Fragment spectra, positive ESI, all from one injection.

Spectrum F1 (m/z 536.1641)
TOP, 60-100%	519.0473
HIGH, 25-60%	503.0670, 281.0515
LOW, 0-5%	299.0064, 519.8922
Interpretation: Likely siloxane background ion. A better scan would help confirm this. (p = 0.93). Elutes at 1115 s.

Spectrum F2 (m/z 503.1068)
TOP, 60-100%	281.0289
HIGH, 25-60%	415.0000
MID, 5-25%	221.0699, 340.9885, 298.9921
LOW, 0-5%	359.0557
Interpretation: Likely siloxane background ion. A better scan would help confirm this. (p = 0.93). Elutes at 1121 s.

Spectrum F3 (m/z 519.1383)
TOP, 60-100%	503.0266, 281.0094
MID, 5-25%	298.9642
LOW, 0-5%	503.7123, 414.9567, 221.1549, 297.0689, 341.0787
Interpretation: Likely siloxane background ion. A better scan would help confirm this. (p = 0.93). Elutes at 1122 s.

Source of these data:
Instrument: LTQ Velos ETD
Sample: method: LC-MS/MS lipidomics, positive mode; run type: blank
Data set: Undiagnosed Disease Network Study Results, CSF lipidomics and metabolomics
